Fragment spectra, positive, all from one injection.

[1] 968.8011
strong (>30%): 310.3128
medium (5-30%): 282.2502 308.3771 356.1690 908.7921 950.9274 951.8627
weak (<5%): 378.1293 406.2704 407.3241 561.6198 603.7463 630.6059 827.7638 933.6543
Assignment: Best ion formula, uncertain: C57H111NO8P+. Eluted at 65.2 min.

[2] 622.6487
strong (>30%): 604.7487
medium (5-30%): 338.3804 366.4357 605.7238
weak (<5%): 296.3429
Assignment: Best ion formula, uncertain: C41H84NO2+. This scan alone may not settle the call. Eluted at 65.2 min.

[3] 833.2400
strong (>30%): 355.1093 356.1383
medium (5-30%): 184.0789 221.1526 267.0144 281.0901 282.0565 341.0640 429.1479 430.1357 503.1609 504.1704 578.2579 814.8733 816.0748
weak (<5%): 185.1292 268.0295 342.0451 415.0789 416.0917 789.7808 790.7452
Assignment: Likely siloxane background ion. This scan alone may not settle the call. Estimated probability 0.93. Eluted at 65.2 min.

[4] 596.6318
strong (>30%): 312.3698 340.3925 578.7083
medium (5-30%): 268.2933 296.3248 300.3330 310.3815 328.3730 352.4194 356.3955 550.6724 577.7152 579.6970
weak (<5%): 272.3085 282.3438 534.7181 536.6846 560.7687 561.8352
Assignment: Best ion formula, uncertain: C39H82NO2+. Eluted at 65.3 min.

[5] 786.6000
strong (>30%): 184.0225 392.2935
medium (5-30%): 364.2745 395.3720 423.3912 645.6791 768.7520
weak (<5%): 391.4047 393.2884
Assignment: Best ion formula, uncertain: C44H85NO8P+. This scan alone may not settle the call. Eluted at 65.4 min.

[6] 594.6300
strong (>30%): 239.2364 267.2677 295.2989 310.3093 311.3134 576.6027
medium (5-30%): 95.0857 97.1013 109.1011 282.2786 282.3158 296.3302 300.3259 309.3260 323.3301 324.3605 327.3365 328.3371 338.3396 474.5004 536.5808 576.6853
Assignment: By mass alone: 109.1011 C8H13+, 97.1013 C7H13+, 95.0857 C7H11+. Eluted at 65.5 min.

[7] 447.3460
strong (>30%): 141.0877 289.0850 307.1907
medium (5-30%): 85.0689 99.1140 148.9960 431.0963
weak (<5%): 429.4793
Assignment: Best ion formula, uncertain: C28H47O4+. This scan alone may not settle the call. Some main peaks are unassigned, so the spectrum may be mixed. Eluted at 65.6 min.

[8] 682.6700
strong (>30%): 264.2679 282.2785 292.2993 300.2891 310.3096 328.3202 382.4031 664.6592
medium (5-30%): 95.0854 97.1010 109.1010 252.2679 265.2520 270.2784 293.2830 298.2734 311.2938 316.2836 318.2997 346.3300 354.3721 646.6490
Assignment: Ion C43H88NO4+, likely [M+H]+ of C43H87NO4; structure open. Class: Sphingolipids. Estimated probability 0.99. Eluted at 65.8 min.
Peak assignments: 95.0854 C7H11+ | 97.1010 C7H13+ | 109.1010 C8H13+ | 252.2679 C17H34N+ | 264.2679 C18H34N+ | 265.2520 C18H33O+ | 270.2784 C17H36NO+ | 282.2785 C18H36NO+ | 292.2993 C20H38N+ | 293.2830 C20H37O+ | 298.2734 C18H36NO2+ | 300.2891 C18H38NO2+ | 310.3096 C20H40NO+ | 311.2938 C20H39O2+ | 316.2836 C18H38NO3+ | 318.2997 C18H40NO3+ | 328.3202 C20H42NO2+ | 346.3300 C20H44NO3+ | 354.3721 C23H48NO+ | 382.4031 C25H52NO+ | 646.6490 C43H84NO2+ (2 H2O lost) | 664.6592 C43H86NO3+ (H2O lost)

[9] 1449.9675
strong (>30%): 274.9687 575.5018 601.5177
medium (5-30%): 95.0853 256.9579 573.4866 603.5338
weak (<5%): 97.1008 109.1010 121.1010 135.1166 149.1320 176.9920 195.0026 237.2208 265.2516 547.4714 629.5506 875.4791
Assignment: Best ion formula, uncertain: C79H144NaO17P2+. Estimated probability 0.64. Eluted at 66.1 min.
Peak assignments: 95.0853 C7H11+ | 256.9579 C3H8NaO8P2+ | 274.9687 C3H10NaO9P2+

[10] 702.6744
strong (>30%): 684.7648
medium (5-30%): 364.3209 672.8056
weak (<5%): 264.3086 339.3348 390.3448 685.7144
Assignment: Composition C46H88NO3+; not identified further. This scan alone may not settle the call. Some main peaks are unassigned, so the spectrum may be mixed. Eluted at 66.4 min.

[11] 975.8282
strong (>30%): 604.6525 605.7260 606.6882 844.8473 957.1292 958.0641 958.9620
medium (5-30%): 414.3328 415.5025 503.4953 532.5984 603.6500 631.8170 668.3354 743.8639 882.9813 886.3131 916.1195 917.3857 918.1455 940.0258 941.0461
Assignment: Best ion formula, uncertain: C59H111N2O8+. Another ion of the same compound would help confirm this. Eluted at 66.9 min.

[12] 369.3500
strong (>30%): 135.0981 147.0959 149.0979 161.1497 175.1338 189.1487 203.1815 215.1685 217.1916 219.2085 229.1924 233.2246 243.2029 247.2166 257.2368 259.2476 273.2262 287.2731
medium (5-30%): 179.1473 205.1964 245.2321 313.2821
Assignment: Composition C27H45+; not identified further. This scan alone may not settle the call. Some main peaks are unassigned, so the spectrum may be mixed. Eluted at 66.9 min.

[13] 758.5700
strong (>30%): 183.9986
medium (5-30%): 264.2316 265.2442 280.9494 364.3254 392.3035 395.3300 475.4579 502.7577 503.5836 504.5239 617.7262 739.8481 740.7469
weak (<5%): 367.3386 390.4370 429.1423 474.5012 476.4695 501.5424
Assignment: Best ion formula, uncertain: C42H81NO8P+. Eluted at 67.0 min.

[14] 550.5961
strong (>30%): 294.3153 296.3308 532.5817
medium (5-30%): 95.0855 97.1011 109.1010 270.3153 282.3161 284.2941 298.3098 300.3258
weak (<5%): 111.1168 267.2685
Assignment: By mass alone: 109.1010 C8H13+, 97.1011 C7H13+, 95.0855 C7H11+. Eluted at 67.1 min.

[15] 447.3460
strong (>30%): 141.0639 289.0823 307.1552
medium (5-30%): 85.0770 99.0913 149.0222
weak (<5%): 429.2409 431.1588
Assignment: By mass alone: 99.0913 C5H11N2+, 85.0770 C4H9N2+. Eluted at 67.7 min.

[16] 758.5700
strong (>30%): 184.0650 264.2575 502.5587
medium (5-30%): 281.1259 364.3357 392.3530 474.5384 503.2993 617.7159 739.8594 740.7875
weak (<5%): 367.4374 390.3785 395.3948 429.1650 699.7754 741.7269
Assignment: Tentatively the lipid PC 34:2 (C42H80NO8P, [M+H]+). Eluted at 68.1 min.

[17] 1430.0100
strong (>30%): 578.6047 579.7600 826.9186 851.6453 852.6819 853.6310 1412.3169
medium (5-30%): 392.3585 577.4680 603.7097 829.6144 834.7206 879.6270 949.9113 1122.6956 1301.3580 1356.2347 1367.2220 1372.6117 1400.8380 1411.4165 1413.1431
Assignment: Best ion formula, uncertain: C79H147O17P2+. Another ion of the same compound would help confirm this. Some main peaks are unassigned, so the spectrum may be mixed. Eluted at 68.1 min.

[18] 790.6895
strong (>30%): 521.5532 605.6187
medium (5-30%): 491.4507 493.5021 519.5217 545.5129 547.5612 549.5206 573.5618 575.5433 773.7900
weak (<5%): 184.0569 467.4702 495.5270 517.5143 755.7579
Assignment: Composition C49H92NO6+; not identified further. Class: Glycerolipids. This scan alone may not settle the call. Estimated probability 0.98. Eluted at 68.4 min.
Peak assignments: 545.5129 C33H69O5+ | 549.5206 C36H69O3+ | 573.5618 C39H73O2+ | 605.6187 C41H81O2+

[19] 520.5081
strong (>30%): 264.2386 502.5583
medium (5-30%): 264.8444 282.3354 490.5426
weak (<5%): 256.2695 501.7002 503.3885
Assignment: Composition C34H66NO2+; not identified further. This scan alone may not settle the call. Some main peaks are unassigned, so the spectrum may be mixed. Eluted at 68.5 min.

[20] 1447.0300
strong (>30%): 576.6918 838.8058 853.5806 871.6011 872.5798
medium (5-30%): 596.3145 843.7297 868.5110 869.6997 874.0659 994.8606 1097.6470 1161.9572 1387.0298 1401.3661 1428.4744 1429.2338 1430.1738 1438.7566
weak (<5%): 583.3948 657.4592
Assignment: Best ion formula, uncertain: C79H150NO17P2+. Another ion of the same compound would help confirm this. Some main peaks are unassigned, so the spectrum may be mixed. Eluted at 68.5 min.

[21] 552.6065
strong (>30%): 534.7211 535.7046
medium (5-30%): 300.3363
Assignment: Best ion formula, uncertain: C37H78NO+. Eluted at 68.5 min.

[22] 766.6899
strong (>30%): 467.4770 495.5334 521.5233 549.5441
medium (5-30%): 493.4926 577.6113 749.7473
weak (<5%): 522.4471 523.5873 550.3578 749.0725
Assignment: Composition C47H92NO6+; not identified further. This scan alone may not settle the call. Some main peaks are unassigned, so the spectrum may be mixed. Eluted at 68.6 min.

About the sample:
Species: Homo sapiens
Instrument: LTQ Orbitrap Velos
Extract: MPLEx chloroform/methanol, lipid phase
Method: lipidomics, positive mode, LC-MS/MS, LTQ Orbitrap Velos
Material: primary human airway epithelial cells
Time: 0 h
Treatment: icMERS-CoV infection
Project: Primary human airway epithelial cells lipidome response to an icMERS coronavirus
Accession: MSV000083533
